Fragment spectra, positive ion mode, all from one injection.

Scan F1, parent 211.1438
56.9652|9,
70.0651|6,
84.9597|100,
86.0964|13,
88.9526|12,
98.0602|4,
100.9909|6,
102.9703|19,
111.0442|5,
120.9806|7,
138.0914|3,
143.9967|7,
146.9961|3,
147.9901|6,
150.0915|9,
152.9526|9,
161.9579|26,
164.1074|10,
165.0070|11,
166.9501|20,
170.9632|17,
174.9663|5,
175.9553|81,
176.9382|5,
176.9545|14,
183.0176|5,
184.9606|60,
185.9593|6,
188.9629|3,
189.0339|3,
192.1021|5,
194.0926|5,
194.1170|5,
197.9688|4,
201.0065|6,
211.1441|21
Ion formula probably C11H19N2O2+. Another ion of the same compound would help confirm this. Some main peaks are unassigned, so the spectrum may be mixed. Retention time: 3.5 min.

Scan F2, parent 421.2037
63.0457|4,
108.1160|5,
150.0913|33,
180.9748|5,
227.2009|84 (C14H27O2+),
259.1950|4,
380.9048|27,
409.8075|5,
421.2043|100 (C17H34NaO10+ precursor)
C17H34NaO10+; most likely C17H34O10 as [M+Na]+. No structure assigned. Another ion of the same compound would help confirm this. Confidence 0.86. Retention time: 3.5 min.

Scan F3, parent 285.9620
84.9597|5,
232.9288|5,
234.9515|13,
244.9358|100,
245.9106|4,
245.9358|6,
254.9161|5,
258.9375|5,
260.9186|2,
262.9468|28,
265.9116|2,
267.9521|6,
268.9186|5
Likely inorganic or metal-containing ion. Confidence 0.80. Retention time: 3.5 min.

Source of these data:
MS platform: Q Exactive
Study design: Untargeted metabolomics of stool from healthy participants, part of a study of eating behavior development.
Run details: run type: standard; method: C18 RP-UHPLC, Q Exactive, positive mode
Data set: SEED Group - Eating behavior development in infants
